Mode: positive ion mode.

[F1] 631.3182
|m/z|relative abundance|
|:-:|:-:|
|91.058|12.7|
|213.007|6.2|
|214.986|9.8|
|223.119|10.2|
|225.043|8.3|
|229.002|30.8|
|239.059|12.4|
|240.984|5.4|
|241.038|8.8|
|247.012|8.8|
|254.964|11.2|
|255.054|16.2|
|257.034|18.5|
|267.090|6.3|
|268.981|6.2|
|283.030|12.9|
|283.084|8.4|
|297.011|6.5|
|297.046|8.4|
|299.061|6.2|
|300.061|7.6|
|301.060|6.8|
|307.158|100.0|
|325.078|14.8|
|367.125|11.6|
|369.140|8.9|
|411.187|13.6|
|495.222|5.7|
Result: Ranked ion formulas (unconfirmed): C28H55O11S2+ 0.09. Eluted at 11.8 min.

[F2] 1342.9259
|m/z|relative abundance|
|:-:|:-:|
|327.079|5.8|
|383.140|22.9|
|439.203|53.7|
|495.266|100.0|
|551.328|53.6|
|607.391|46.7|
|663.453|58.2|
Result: Composition C84H130NO8P2+; not identified further. Another ion of the same compound would help confirm this. Eluted at 10.8 min.

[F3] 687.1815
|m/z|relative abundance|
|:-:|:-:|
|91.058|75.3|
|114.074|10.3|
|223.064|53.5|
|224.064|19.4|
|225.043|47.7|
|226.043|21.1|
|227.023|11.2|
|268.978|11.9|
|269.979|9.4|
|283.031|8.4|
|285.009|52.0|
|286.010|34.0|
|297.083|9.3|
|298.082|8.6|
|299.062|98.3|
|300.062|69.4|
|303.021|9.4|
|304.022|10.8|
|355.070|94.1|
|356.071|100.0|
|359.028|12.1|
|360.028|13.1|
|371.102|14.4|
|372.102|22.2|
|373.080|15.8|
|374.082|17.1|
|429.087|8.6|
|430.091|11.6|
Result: Likely siloxane background ion. Confidence 0.95. Eluted at 11.0 min.

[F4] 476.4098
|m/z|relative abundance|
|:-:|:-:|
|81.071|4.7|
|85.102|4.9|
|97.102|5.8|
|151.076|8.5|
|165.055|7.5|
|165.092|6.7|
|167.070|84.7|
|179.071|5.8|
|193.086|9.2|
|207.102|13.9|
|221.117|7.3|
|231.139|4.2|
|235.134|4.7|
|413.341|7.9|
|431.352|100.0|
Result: Ranked ion formulas (unconfirmed): C30H54NO3+ 0.89. If right, neutral C30H53NO3, [M+H]+. Under C30H54NO3+: assigned ions: 431.352 C28H47O3+, 413.341 C28H45O2+, 231.139 C15H19O2+, 221.117 C13H17O3+, 207.102 C12H15O3+, 193.086 C11H13O3+, 179.071 C10H11O3+, 167.070 C9H11O3+, 165.092 C10H13O2+, 165.055 C9H9O3+, 151.076 C9H11O2+, 97.102 C7H13+, 85.102 C6H13+, 81.071 C6H9+. Losses from the precursor: C2H7N to 431.352. Eluted at 11.4 min.

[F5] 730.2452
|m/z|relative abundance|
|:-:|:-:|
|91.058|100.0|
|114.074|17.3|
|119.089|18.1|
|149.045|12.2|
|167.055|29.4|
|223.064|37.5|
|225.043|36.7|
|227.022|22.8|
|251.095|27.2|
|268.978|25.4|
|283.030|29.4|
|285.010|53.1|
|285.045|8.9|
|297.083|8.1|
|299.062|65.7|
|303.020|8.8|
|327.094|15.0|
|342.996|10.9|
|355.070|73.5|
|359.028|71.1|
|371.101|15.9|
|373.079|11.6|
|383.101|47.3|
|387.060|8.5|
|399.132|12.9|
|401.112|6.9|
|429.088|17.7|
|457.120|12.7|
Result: Likely siloxane background ion. Confidence 0.95. Eluted at 12.5 min.

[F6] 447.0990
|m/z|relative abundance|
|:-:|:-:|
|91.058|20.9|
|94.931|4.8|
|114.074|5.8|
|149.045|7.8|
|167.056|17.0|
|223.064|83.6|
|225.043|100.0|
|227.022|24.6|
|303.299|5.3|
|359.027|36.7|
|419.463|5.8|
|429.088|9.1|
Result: Likely siloxane background ion. Confidence 0.95. Eluted at 10.7 min.

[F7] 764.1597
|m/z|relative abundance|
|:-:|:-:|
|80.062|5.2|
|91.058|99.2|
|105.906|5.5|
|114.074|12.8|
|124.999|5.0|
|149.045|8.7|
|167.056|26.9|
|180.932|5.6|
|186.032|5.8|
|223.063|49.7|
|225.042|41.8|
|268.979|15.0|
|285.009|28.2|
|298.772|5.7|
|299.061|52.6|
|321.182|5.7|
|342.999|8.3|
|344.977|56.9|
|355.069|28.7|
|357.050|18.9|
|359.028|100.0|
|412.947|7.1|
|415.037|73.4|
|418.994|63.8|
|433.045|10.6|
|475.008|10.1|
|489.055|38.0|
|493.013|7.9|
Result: Likely siloxane background ion. Confidence 0.95. Eluted at 11.7 min.

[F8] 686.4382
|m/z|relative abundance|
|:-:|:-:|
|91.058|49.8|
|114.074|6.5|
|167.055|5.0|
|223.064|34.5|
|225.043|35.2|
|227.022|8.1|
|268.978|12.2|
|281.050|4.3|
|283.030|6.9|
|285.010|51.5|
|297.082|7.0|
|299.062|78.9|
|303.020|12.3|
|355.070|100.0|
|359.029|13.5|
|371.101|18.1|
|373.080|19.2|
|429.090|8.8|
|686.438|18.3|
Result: Likely siloxane background ion. Confidence 0.95. Eluted at 11.0 min.

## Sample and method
Source given for the study: environmental samples
Acquired on: Q Exactive
Run details: material: seawater dissolved organic matter; method: acidic mobile phase; setting: surface seawater, pier
Study: 2D-DOM I
Repository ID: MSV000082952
